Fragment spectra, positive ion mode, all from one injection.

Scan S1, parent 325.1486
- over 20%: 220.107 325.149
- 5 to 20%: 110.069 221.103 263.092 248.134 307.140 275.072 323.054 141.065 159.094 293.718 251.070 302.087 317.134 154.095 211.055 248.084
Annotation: Mass differences fit H2O to 307.140. Ranked ion formulas (unconfirmed): C14H21N4O5+ (score 0.09, explains 60%). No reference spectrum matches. It comes off at 3.6 min.

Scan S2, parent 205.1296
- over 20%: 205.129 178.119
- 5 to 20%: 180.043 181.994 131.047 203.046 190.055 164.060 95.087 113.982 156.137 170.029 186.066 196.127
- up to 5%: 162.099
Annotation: The ion is C10H18N2NaO+. Another ion of the same compound would help confirm this. It comes off at 3.5 min.

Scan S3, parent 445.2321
- over 20%: 445.232 [C24H33N2O6+ (precursor)] 267.169 [C14H23N2O3+] 250.143 [C14H20NO3+] 137.059 [C8H9O2+]
- up to 5%: 268.172 179.069 [C10H11O3+] 251.145 138.061 86.098 249.156 443.240 427.217
Annotation: [M+H]+ of C24H32N2O6; best candidate, uncertain: JBIR-94, COc1cc(CCC(=O)NCCCCNC(=O)CCc2ccc(O)c(OC)c2)ccc1O. Likely class: Phenols. Confidence 0.67. It comes off at 3.5 min.
Structure candidates for C24H32N2O6 [M+H]+, most likely first: JBIR-94, COc1cc(CCC(=O)NCCCCNC(=O)CCc2ccc(O)c(OC)c2)ccc1O 0.67; something else 0.33

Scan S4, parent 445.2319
- over 20%: 445.232 [C24H33N2O6+ (precursor)] 267.169 [C14H23N2O3+] 250.142 [C14H20NO3+] 137.059 [C8H9O2+]
- up to 5%: 179.069 [C10H11O3+] 251.145 268.171 249.157 [C14H21N2O2+] 122.035 138.064 86.095 427.224 252.144
Annotation: [M+H]+ of C24H32N2O6; best candidate, uncertain: JBIR-94, COc1cc(CCC(=O)NCCCCNC(=O)CCc2ccc(O)c(OC)c2)ccc1O. Likely class: Phenols. Confidence 0.67. It comes off at 3.5 min.
Structure candidates for C24H32N2O6 [M+H]+, most likely first: JBIR-94, COc1cc(CCC(=O)NCCCCNC(=O)CCc2ccc(O)c(OC)c2)ccc1O 0.67; something else 0.33

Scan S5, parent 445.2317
- over 20%: 445.232 [C24H33N2O6+ (precursor)] 250.142 [C14H20NO3+] 267.170 [C14H23N2O3+] 137.058 [C8H9O2+]
- 5 to 20%: 268.173 251.144 179.066 [C5H11N2O5+]
- up to 5%: 443.206 443.243 259.134 [C16H19O3+] 151.074 [C9H11O2+] 425.240 279.112 269.185 [C14H25N2O3+] 335.034 340.221 246.078 250.099
Annotation: [M+H]+ of C24H32N2O6; best candidate, uncertain: JBIR-94, COc1cc(CCC(=O)NCCCCNC(=O)CCc2ccc(O)c(OC)c2)ccc1O. Likely class: Phenols. Confidence 0.63. It comes off at 3.5 min.
Structure candidates for C24H32N2O6 [M+H]+, most likely first: JBIR-94, COc1cc(CCC(=O)NCCCCNC(=O)CCc2ccc(O)c(OC)c2)ccc1O 0.63; something else 0.37

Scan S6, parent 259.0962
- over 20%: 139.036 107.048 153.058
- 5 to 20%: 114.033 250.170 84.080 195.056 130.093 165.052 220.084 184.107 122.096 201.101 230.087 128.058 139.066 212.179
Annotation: By mass alone: 122.096 C8H12N+, 84.080 C5H10N+. No confident formula. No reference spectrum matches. It comes off at 3.6 min.

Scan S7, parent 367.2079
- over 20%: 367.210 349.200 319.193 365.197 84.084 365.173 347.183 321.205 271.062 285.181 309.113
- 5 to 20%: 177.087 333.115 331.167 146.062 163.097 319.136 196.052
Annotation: Best ion formula, uncertain: C20H31O6+. A better scan would help confirm this. Some main peaks are unassigned, so the spectrum may be mixed. It comes off at 3.6 min.

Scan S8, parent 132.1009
- over 20%: 132.100 [C6H14NO2+ (precursor)] 86.097 [C5H12N+ loss of CH2O2]
- 5 to 20%: 113.966 87.099 103.017 104.065
Annotation: [M+H]+ of C6H13NO2; a weak lead is Leucine, CC(C)CC(N)C(=O)O or something close to it. Likely class: Carboxylic acids and derivatives. Confidence 0.61. It comes off at 3.5 min.
Structure candidates for C6H13NO2 [M+H]+, most likely first: Leucine, CC(C)CC(N)C(=O)O 0.61; Isoleucine, CCC(C)C(N)C(=O)O 0.07; something else 0.32

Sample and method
Source: Mus musculus
Mass spectrometer: maXis
Run details: time: 6 months; extract: ethanol-water (9:1); antibiotics: none; strain: C57Bl/6; material: feces; method: reverse phase C18, ESI positive, maXis Impact HD; treatment: normal chow diet
Dataset: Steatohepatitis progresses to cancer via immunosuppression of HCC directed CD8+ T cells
